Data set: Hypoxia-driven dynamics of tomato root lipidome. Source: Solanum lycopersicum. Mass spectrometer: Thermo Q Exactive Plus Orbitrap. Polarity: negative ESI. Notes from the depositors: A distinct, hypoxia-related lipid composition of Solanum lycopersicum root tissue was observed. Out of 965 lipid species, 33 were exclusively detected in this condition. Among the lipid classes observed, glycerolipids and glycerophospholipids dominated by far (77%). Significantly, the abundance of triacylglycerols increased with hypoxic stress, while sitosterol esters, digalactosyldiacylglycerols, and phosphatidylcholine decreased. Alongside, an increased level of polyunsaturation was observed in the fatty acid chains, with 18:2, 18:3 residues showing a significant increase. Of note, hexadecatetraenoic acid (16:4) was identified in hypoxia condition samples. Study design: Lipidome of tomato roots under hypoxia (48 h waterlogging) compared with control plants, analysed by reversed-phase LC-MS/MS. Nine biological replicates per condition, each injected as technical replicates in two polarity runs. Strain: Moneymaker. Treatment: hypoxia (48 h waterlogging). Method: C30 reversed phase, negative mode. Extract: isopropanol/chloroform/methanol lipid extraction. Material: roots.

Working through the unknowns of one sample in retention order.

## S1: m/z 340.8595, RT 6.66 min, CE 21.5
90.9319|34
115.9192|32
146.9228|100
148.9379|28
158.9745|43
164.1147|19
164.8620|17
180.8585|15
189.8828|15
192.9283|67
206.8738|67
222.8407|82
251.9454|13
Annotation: Likely inorganic or metal-containing ion. The spectrum may be mixed.

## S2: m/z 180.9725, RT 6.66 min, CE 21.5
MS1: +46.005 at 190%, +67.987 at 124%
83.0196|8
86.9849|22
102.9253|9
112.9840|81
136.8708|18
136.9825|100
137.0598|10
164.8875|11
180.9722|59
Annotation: Likely inorganic or metal-containing ion.

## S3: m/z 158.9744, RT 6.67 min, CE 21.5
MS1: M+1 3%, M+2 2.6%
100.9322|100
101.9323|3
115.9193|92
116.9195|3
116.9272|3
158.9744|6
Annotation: Likely inorganic or metal-containing ion.

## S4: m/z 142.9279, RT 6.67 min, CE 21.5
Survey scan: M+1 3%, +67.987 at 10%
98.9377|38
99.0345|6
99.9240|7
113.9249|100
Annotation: Likely inorganic or metal-containing ion.

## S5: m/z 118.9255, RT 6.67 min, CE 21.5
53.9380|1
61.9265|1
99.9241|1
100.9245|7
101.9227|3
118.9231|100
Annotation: Likely inorganic or metal-containing ion. The spectrum may be mixed.

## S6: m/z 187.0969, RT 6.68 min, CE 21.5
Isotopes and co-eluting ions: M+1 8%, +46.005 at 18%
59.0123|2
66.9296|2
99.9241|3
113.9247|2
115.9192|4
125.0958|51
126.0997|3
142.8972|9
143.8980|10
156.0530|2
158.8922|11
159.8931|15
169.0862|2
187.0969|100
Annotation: Likely inorganic or metal-containing ion. This scan alone may not settle the call.

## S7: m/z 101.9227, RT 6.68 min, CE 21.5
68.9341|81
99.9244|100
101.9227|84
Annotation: Likely inorganic or metal-containing ion. This scan alone may not settle the call. The spectrum may be mixed.

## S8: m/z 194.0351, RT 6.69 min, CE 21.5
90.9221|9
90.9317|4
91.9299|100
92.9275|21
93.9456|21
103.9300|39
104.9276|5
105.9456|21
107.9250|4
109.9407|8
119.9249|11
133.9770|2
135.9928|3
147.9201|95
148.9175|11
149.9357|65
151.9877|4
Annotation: Likely inorganic or metal-containing ion. The spectrum may be mixed.

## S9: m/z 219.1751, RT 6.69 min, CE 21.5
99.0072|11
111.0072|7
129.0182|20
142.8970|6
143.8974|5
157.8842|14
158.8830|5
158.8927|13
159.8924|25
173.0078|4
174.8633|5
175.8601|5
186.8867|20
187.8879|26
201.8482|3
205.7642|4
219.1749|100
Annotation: Likely inorganic or metal-containing ion. This scan alone may not settle the call. The spectrum may be mixed.

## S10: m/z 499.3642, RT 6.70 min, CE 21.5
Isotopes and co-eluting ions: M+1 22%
88.9641|3
125.0959|67
187.0964|30
198.9330|4
210.0960|4
243.1240|54 C12H19O5-
243.1484|6
255.2331|69 C16H31O2-
261.1344|67 C12H21O6-
278.7089|4
280.3062|4
476.9190|4
499.3648|100 C28H51O7- precursor
Annotation: Ion formula probably C28H51O7-. This scan alone may not settle the call.

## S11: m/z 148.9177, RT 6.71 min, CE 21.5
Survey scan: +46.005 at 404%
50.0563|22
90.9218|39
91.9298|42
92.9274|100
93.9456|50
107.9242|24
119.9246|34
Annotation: Likely inorganic or metal-containing ion.

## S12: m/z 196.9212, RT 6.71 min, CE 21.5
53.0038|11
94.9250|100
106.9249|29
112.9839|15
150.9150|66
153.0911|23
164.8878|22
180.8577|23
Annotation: Likely inorganic or metal-containing ion.

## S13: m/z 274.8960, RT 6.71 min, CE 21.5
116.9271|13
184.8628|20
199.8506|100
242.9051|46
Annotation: Likely inorganic or metal-containing ion.

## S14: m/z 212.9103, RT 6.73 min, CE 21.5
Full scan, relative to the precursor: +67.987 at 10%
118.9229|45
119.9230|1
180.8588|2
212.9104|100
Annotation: Likely inorganic or metal-containing ion.

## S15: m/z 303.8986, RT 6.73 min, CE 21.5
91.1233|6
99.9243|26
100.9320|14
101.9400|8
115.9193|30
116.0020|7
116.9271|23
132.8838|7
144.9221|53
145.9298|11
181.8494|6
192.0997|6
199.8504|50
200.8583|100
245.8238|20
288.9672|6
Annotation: Likely inorganic or metal-containing ion.

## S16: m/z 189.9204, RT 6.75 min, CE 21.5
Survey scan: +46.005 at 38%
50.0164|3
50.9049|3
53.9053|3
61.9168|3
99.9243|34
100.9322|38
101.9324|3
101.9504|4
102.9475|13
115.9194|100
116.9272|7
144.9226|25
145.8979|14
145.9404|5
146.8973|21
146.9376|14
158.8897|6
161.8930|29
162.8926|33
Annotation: Likely inorganic or metal-containing ion.

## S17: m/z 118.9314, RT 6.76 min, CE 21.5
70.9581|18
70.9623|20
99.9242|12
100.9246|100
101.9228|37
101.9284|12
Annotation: Likely inorganic or metal-containing ion. The spectrum may be mixed.

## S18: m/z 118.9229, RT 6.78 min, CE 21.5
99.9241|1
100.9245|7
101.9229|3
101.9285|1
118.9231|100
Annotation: Likely inorganic or metal-containing ion. The spectrum may be mixed.

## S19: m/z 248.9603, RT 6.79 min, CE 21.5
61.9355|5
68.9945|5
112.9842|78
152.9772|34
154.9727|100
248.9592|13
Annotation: Likely inorganic or metal-containing ion.
